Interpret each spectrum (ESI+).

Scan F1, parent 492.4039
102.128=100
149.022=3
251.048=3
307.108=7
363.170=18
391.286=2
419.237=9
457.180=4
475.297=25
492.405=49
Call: Small ions: 102.128 C6H16N+. Tentative formulas, best first: C30H54NO4+ (34% of fragment height). Observed at 7.0 min.

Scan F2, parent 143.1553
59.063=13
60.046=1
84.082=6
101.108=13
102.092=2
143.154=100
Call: Precursor loses C3H6 to 101.108, C3H9N to 84.082. Small ions: 101.108 C5H13N2+. Observed at 7.5 min.

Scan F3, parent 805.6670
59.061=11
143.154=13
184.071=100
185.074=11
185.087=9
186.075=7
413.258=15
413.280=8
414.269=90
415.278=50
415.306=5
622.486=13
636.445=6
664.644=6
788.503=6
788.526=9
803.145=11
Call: Small ions: 143.154 C8H19N2+, 59.061 C2H7N2+. Observed at 8.1 min.

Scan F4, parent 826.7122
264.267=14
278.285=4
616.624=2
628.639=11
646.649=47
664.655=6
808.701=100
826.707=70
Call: Precursor loses H2O to 808.701, C6H12O6 to 646.649. Observed at 8.5 min.

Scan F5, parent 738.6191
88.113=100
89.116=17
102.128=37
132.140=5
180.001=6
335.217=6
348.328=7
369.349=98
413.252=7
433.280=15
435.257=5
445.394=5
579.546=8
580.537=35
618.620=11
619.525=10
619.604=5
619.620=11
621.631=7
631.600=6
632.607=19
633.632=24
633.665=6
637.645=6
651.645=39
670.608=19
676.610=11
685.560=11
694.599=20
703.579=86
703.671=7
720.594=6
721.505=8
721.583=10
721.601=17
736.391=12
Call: Small ions: 102.128 C6H16N+, 88.113 C5H14N+. Observed at 8.6 min.

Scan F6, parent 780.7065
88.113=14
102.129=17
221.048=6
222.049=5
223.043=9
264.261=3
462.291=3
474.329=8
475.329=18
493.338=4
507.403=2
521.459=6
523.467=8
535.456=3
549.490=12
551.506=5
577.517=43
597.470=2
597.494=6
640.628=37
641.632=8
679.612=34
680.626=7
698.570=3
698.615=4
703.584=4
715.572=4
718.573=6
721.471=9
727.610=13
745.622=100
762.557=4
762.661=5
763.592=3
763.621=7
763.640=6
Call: The ion is C48H94NO6+. Class: Glycerolipids. Observed at 9.2 min.
Peaks:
640.628 = C40H82NO4+
577.517 = C37H69O4+
551.506 = C35H67O4+
549.490 = C35H65O4+
521.459 = C33H61O4+

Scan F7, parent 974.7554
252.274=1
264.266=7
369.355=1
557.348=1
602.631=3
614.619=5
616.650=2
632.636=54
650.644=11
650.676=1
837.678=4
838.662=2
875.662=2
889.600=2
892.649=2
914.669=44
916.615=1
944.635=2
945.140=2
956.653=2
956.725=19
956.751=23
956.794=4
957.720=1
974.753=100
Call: Ion C54H104NO13+, likely [M+H]+ of C54H103NO13; structure open. Class: Sphingolipids. Observed at 8.2 min.
Chance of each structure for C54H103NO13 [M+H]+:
CCCCCCCCCCCCCC=CC(O)C(COC1OC(CO)C(O)C(O)C1OC1OC(CO)C(O)C(O)C1O)NC(=O)CCCCCCCCCCCCCCCCCCCCCCC 7%
none of these 93%
Peaks:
974.753 = C54H104NO13+ precursor
914.669 = C51H94O13+•
837.678 = C50H93O9+
650.644 = C42H84NO3+
632.636 = C42H82NO2+

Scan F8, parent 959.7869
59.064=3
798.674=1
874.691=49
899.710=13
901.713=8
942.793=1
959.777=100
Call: Ion formula probably C61H103N2O6+. Another ion of the same compound would help confirm this. Observed at 9.8 min.
Peaks:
959.777 = C61H103N2O6+ precursor
901.713 = C58H95NO6+•
899.710 = C59H95O6+ loss of C2H8N2
874.691 = C56H92NO6+ loss of C5H11N

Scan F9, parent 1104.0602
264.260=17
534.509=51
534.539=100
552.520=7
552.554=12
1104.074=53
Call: Ion formula probably C70H139N2O6+. This scan alone may not settle the call. Observed at 7.2 min.

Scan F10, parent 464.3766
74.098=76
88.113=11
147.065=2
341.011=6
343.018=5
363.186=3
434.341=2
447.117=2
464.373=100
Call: Ion formula probably C28H50NO4+. Observed at 8.0 min.

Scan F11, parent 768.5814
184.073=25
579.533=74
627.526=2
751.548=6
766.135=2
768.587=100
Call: Ion formula probably C44H81NO7P+. What was isolated is the M+2 isotope of that ion. Observed at 6.5 min.

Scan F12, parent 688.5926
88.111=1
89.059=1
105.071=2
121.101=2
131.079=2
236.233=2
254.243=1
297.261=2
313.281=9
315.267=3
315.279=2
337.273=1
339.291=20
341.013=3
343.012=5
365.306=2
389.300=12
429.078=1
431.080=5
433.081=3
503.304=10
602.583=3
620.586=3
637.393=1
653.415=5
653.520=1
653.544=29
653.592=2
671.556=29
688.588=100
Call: Small ions: 121.101 C9H13+, 105.071 C8H9+. Observed at 8.0 min.

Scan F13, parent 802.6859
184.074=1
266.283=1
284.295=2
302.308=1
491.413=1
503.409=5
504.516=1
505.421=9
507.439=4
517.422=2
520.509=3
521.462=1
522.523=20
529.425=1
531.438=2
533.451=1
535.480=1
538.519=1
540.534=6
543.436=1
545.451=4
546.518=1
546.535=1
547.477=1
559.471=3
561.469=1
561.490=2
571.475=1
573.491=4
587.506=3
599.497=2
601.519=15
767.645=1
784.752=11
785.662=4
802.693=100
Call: Ion formula probably C50H92NO6+. Observed at 9.5 min.
Peaks:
802.693 = C50H92NO6+ precursor
785.662 = C50H89O6+ loss of NH3
601.519 = C39H69O4+
587.506 = C38H67O4+
573.491 = C37H65O4+
571.475 = C37H63O4+
561.490 = C36H65O4+
559.471 = C36H63O4+
540.534 = C34H70NO3+
538.519 = C34H68NO3+
522.523 = C34H68NO2+
520.509 = C34H66NO2+
507.439 = C32H59O4+
504.516 = C34H66NO+
503.409 = C32H55O4+
284.295 = C18H38NO+

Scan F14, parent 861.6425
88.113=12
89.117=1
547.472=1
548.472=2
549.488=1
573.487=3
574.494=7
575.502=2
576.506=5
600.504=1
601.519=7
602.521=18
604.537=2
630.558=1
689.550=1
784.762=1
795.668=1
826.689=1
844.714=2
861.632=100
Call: Ion formula probably C53H90KO6+. Observed at 9.6 min.
Peaks:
861.632 = C53H90KO6+ precursor
604.537 = C41H73K+•
602.521 = C41H71K+•
601.519 = C39H69O4+
576.506 = C39H69K+•
575.502 = C37H67O4+
574.494 = C37H66O4+•
573.487 = C37H65O4+
547.472 = C35H63O4+

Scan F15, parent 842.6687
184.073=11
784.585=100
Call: Ion C48H93NO8P+, likely [M+H]+ of C48H92NO8P; structure open. Class: Glycerophospholipids. Observed at 6.4 min.
Peaks:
784.585 = C44H83NO8P+ loss of C4H10
184.073 = C5H15NO4P+

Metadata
Organism or sample type: Homo sapiens
Clinical group: scleroderma, low risk of PAH
Material: plasma
Treatment: rest
Method: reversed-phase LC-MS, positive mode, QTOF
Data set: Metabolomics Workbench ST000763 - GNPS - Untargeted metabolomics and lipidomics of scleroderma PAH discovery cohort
